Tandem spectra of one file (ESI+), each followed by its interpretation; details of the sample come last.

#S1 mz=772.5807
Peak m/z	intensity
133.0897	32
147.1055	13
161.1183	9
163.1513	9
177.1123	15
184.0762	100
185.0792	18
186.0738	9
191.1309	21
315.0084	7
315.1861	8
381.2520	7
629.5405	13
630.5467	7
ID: Ion C43H83NO8P+, likely [M+H]+ of C43H82NO8P; structure open. Class: Glycerophospholipids. Estimated probability 0.79. It comes off at 9.1 min.
Assigned peaks: 630.5467 C40H72NO4+; 191.1309 C12H17NO+•; 184.0762 C12H10NO+; 161.1183 C8H17O3+; 147.1055 C10H13N+•; 133.0897 C9H11N+•

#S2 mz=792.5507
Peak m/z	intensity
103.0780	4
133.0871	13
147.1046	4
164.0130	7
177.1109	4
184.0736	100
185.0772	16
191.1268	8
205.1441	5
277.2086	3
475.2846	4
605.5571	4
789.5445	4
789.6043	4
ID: Best ion formula, uncertain: C45H79NO8P+. It comes off at 9.3 min.
Assigned peaks: 205.1441 C10H21O4+; 191.1268 C9H19O4+; 184.0736 C5H15NO4P+

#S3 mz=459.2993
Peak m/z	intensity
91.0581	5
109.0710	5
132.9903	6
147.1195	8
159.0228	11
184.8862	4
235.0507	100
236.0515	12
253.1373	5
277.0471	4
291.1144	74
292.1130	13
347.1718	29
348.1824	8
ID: Best ion formula, uncertain: C30H39N2O2+. This ion alone may not settle the call. Estimated probability 0.70. It comes off at 9.7 min.
Assigned peaks: 291.1144 C18H15N2O2+

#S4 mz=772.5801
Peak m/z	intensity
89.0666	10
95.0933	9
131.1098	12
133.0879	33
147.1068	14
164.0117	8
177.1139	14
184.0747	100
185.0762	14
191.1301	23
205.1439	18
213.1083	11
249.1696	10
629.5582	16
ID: Best ion formula, uncertain: C43H83NO8P+. It comes off at 9.1 min.
Assigned peaks: 249.1696 C12H25O5+; 205.1439 C10H21O4+; 191.1301 C12H17NO+•; 164.0117 C4H7NO4P+

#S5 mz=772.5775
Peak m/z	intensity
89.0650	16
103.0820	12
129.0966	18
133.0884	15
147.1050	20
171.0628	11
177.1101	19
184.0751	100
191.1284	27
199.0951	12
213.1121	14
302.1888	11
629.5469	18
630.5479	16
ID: Best ion formula, uncertain: C43H83NO8P+. Estimated probability 0.74. It comes off at 9.2 min.
Assigned peaks: 630.5479 C40H72NO4+; 213.1121 C11H17O4+; 191.1284 C9H19O4+; 184.0751 C12H10NO+; 147.1050 C10H13N+•

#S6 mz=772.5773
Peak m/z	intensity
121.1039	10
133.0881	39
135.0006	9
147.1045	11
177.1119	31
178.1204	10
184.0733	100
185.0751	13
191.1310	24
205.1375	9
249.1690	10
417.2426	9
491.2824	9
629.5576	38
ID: Best ion formula, uncertain: C43H83NO8P+. Estimated probability 0.74. It comes off at 9.3 min.
Assigned peaks: 249.1690 C12H25O5+; 191.1310 C12H17NO+•; 184.0733 C5H15NO4P+; 147.1045 C10H13N+•

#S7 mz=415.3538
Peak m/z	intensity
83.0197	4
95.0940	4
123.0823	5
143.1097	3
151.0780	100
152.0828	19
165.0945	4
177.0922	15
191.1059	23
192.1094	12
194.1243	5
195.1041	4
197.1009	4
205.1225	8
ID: Best ion formula, uncertain: C28H47O2+. This scan alone may not settle the call. Some main peaks are unassigned, so the spectrum may be mixed. It comes off at 9.0 min.

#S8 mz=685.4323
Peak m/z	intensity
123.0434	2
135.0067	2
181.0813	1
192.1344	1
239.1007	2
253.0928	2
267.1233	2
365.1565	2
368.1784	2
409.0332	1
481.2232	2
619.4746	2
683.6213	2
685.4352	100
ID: Best ion formula, uncertain: C42H63NaO4P+. This ion alone may not settle the call. It comes off at 11.9 min.

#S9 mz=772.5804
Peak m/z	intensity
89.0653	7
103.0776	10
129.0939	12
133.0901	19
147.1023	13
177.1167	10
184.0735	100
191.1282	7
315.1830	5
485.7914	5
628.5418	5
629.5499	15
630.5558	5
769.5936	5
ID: Best ion formula, uncertain: C43H83NO8P+. Class: Glycerophospholipids. Estimated probability 0.88. It comes off at 9.0 min.
Assigned peaks: 629.5499 C41H73O4+; 628.5418 C37H75NO4P+; 191.1282 C9H19O4+; 184.0735 C5H15NO4P+; 147.1023 C7H15O3+; 133.0901 C9H11N+•

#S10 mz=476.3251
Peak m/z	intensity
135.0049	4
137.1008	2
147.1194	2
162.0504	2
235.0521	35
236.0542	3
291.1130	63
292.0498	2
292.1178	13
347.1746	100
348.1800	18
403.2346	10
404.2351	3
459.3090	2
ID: Ion C30H42N3O2+, likely [M+H]+ of C30H41N3O2; structure open. This scan alone may not settle the call. Estimated probability 0.73. It comes off at 9.7 min.
Assigned peaks: 347.1746 C22H23N2O2+; 291.1130 C18H15N2O2+
Structure candidates for C30H38N2O2 [M+NH4]+, most likely first: Elacestrant, CCNCCc1ccc(CN(CC)c2cc(OC)ccc2C2CCc3cc(O)ccc3C2)cc1 (0.13); none of these (0.87)

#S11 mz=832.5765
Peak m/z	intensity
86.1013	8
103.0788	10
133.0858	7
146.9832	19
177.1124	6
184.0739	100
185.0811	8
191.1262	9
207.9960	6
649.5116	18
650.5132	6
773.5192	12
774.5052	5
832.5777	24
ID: Probably PC 40:7, C48H82NO8P, as [M+H]+. Estimated probability 0.83. It comes off at 9.4 min.
Assigned peaks: 832.5777 precursor; 774.5052 C44H73NO8P+; 185.0811 C9H13O4+; 184.0739 C5H15NO4P+; 146.9832 C4H4O4P+

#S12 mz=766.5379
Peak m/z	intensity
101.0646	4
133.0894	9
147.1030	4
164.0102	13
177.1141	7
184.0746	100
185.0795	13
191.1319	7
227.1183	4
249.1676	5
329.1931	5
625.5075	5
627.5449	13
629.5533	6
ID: Tentatively the lipid PE 38:5 (C43H76NO8P, [M+H]+). This scan alone may not settle the call. Estimated probability 0.69. It comes off at 9.1 min.
Assigned peaks: 629.5533 C41H73O4+; 329.1931 C24H25O+; 164.0102 C4H7NO4P+

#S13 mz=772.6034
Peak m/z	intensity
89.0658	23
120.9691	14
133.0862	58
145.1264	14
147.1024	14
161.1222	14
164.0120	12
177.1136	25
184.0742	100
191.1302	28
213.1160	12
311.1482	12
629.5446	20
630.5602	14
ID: Low-mass fragments fit 147.1024 C7H15O3+. It comes off at 9.6 min.

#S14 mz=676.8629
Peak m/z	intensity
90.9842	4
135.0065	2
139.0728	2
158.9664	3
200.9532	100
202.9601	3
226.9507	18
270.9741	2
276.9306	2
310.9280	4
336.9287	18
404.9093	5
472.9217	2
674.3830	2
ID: Likely inorganic or metal-containing ion. Estimated probability 0.80. It comes off at 13.3 min.

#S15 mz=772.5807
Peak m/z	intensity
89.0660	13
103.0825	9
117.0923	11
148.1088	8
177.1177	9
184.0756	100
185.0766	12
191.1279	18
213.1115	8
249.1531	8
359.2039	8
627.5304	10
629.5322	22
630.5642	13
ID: Best ion formula, uncertain: C43H83NO8P+. It comes off at 9.3 min.
Assigned peaks: 359.2039 C25H27O2+; 213.1115 C11H17O4+; 191.1279 C9H19O4+; 184.0756 C12H10NO+; 117.0923 C6H13O2+

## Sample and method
Species: Mus musculus
MS platform: maXis 4G
Preparation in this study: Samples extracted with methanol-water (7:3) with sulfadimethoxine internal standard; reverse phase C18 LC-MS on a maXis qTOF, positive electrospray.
Treatment: taurocholic acid gavage
Material: feces
Extract: methanol-water (7:3)
Dataset: Bile acids gavage experiment
MassIVE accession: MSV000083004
